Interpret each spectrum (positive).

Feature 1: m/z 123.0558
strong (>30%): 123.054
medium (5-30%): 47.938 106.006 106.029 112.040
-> The ion is C6H7N2O+. This scan alone may not settle the call. Retention time: 0.4 min.

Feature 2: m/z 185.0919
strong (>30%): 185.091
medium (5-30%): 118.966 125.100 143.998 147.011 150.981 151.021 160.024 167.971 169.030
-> Tentative composition C8H13N2O3+. This scan alone may not settle the call. Some main peaks are unassigned, so the spectrum may be mixed. Retention time: 0.4 min.

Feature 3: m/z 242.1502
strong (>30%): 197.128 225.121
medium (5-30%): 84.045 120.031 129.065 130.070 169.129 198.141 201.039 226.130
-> Mass differences fit NH3 to 225.121, CH3NO to 197.128. Tentative formulas, best first: C11H20N3O3+, score 0.82. Top candidate: [M+H]+ of C11H19N3O3. Assuming C11H20N3O3+: main product ions: 225.121 C11H17N2O3+, 197.128 C10H17N2O2+, 129.065 C5H9N2O2+, 84.045 C4H6NO+. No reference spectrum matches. Retention time: 1.5 min.

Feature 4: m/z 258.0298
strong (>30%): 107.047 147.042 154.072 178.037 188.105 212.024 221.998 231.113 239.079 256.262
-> Mass differences fit CH2O2 to 212.024. No formula scored well. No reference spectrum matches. Retention time: 1.8 min.

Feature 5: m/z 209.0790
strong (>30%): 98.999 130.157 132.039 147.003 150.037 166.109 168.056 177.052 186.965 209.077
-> Mass differences fit CH4O to 177.052. No formula scored well. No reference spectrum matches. Retention time: 1.9 min.

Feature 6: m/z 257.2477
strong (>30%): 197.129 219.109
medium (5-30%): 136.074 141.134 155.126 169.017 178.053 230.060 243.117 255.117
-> No formula scored well. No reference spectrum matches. Retention time: 1.9 min.

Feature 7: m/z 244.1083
strong (>30%): 130.065 [C9H8N+]
medium (5-30%): 97.996 112.990 118.087 128.045 [C4H6N3O2+] 131.069 154.072 218.053 225.122 244.110 [C13H14N3O2+ precursor]
-> Tentative composition C13H14N3O2+. This scan alone may not settle the call. Retention time: 2.3 min.

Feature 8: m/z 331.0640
strong (>30%): 237.051 251.079 [C15H11N2O2+] 267.042 285.059 [C16H11ClFN2+] 291.069 301.030 303.066 [C16H13ClFN2O+] 313.054 [C17H11ClFN2O+] 329.022 331.063 [C17H13ClFN2O2+ precursor]
-> Tentative composition C17H13ClFN2O2+. This scan alone may not settle the call. Retention time: 2.7 min.

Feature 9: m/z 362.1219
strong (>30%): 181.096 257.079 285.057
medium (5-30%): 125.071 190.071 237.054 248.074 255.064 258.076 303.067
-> No formula scored well. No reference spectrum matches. Retention time: 2.7 min.

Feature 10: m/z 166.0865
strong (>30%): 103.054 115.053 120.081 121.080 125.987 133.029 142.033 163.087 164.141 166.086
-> Tentative composition C9H12NO2+. Some main peaks are unassigned, so the spectrum may be mixed. Retention time: 3.0 min.

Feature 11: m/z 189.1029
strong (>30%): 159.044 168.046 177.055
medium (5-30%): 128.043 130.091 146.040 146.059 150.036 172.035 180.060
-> No formula scored well. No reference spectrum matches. Retention time: 3.0 min.

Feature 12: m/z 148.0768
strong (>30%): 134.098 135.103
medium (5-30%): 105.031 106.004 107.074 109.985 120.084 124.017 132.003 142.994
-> Tentative composition C9H10NO+. Another ion of the same compound would help confirm this. Some main peaks are unassigned, so the spectrum may be mixed. Retention time: 3.2 min.

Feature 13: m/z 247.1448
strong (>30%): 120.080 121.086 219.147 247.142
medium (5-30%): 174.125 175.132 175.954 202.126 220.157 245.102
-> Tentative composition C14H19N2O2+. This scan alone may not settle the call. Retention time: 4.4 min.

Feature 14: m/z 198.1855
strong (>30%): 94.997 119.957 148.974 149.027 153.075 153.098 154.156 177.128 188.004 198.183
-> Tentative composition C12H24NO+. Another ion of the same compound would help confirm this. Some main peaks are unassigned, so the spectrum may be mixed. Retention time: 4.6 min.

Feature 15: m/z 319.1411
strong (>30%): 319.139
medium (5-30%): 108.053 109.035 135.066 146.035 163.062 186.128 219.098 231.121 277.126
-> Mass differences fit C2H2O to 277.126. Tentative formulas, best first: C15H19N4O4+, score 0.17. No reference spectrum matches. Retention time: 5.5 min.

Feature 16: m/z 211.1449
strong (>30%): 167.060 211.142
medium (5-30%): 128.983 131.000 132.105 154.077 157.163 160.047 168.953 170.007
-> Tentative composition C11H19N2O2+. This scan alone may not settle the call. Some main peaks are unassigned, so the spectrum may be mixed. Retention time: 5.7 min.

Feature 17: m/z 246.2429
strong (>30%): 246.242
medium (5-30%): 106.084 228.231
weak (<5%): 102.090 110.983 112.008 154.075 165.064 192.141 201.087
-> Mass differences fit H2O to 228.231. Fragments with one fitting formula: 106.084 C4H12NO2+. No formula scored well. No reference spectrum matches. Retention time: 5.9 min.

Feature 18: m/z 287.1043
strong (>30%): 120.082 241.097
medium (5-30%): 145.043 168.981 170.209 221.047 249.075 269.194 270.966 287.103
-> Mass differences fit CH2O2 to 241.097. Tentative formulas, best first: C15H15N2O4+, score 0.50. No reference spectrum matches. Retention time: 6.4 min.

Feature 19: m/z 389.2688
strong (>30%): 157.098 335.239 [C24H31O+] 353.247 [C24H33O2+] 371.256 [C24H35O3+] 389.267 [C24H37O4+ precursor]
medium (5-30%): 143.084 [C11H11+] 163.109 225.121 247.075 354.249
-> Likely formula C24H36O4 ([M+H]+, ion C24H37O4+). Retention time: 6.6 min.
Possible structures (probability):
- 3,12-Diketocholanic acid, CC(CCC(=O)O)C1CCC2C3CCC4CC(=O)CCC4(C)C3CC(=O)C12C as [M+H]+: 9%
- 7-Ketodeoxycholic acid, CC(CCC(=O)O)C1CCC2C3C(=O)CC4CC(O)CCC4(C)C3CC(O)C12C as [M+H-H2O]+: 5%
- not listed: 86%

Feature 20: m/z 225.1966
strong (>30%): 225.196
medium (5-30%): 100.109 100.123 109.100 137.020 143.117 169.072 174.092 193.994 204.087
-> Tentatively Dicyclohexylurea, O=C(NC1CCCCC1)NC1CCCCC1 (C13H24N2O, [M+H]+). Retention time: 6.7 min.

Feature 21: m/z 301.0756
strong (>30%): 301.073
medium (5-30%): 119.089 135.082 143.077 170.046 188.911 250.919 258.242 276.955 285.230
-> Tentative composition C18H15NaOP+. Another ion of the same compound would help confirm this. Some main peaks are unassigned, so the spectrum may be mixed. Retention time: 6.7 min.

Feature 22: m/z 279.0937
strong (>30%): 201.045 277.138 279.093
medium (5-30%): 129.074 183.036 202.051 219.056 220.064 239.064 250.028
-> Tentatively Triphenylphosphine oxide, O=P(c1ccccc1)(c1ccccc1)c1ccccc1 (C18H15OP, [M+H]+). Retention time: 6.7 min.

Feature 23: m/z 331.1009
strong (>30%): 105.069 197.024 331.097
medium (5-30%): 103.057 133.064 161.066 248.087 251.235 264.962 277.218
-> Tentatively 4,4'-Sulfonylbis[2-(prop-2-en-1-yl)phenol], C=CCc1cc(S(=O)(=O)c2ccc(O)c(CC=C)c2)ccc1O or a related isomer (C18H18O4S, [M+H]+). Retention time: 7.3 min.

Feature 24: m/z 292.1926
strong (>30%): 120.080 [C8H10N+] 166.086 [C9H12NO2+]
medium (5-30%): 130.930 149.058 [C9H9O2+] 154.064 [C11H8N+] 155.057 167.089 246.184 [C16H24NO+] 267.092 269.106
-> [M+H]+ of C17H25NO3; probably Phe-C8:0, CCCCCCCC(=O)NC(Cc1ccccc1)C(=O)O or a near isomer. Likely class: Carboxylic acids and derivatives. Retention time: 7.7 min.
Possible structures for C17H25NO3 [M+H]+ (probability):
- Phe-C8:0, CCCCCCCC(=O)NC(Cc1ccccc1)C(=O)O: 43%
- 2-[(3-ethyl-4-methylpentanoyl)amino]-3-phenylpropanoic acid, CCC(CC(=O)NC(Cc1ccccc1)C(=O)O)C(C)C: 4%
- 2-(5,5-dimethylhexanoylamino)-3-phenylpropanoic acid, CC(C)(C)CCCC(=O)NC(Cc1ccccc1)C(=O)O: 4%
- not listed: 49%

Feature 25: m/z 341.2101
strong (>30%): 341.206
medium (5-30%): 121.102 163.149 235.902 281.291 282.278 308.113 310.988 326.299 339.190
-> Fragments with one fitting formula: 163.149 C12H19+, 121.102 C9H13+. No formula scored well. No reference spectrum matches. Retention time: 8.8 min.

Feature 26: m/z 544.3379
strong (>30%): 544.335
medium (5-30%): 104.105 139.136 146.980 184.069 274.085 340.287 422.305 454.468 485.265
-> Tentative composition C26H52NNaO7P+. Another ion of the same compound would help confirm this. Retention time: 9.4 min.

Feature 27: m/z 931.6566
strong (>30%): 466.328 467.328
medium (5-30%): 173.018 [C5H5N2O5+] 365.139 423.283 424.287 448.313 449.316 743.367 845.350
-> The ion is C46H97N2O12P2+. This scan alone may not settle the call. Retention time: 9.5 min.

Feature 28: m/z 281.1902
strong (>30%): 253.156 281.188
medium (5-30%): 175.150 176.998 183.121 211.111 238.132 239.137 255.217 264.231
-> Mass differences fit C2H4 to 253.156. No formula scored well. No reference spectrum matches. Retention time: 9.7 min.

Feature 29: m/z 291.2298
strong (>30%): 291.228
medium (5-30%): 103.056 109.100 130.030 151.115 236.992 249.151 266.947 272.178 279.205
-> Tentative composition C19H31O2+. This scan alone may not settle the call. Retention time: 9.7 min.

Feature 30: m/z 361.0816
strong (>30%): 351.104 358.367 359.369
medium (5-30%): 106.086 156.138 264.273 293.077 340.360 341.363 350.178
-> Fragments with one fitting formula: 106.086 C4H12NO2+. No formula scored well. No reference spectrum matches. Retention time: 10.1 min.

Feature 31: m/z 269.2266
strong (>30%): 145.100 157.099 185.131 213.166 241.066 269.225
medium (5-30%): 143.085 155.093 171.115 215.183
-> Tentative composition C20H29+. Retention time: 11.0 min.

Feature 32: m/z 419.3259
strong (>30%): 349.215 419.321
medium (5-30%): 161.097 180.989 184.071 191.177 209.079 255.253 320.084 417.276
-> No formula scored well. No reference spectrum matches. Retention time: 11.8 min.

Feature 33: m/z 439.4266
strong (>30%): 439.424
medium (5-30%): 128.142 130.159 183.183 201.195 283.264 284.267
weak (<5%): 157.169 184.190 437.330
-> Fragments with one fitting formula: 157.169 C9H21N2+, 130.159 C8H20N+, 128.142 C8H18N+. No formula scored well. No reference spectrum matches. Retention time: 12.0 min.

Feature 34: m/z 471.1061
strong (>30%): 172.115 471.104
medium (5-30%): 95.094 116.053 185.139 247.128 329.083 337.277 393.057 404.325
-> Mass differences fit C6H6 to 393.057. No formula scored well. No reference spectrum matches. Retention time: 12.0 min.

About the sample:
Source given for the study: mixed oral bacterial isolates
Instrument: maXis
Material: biofilm extract
Dataset: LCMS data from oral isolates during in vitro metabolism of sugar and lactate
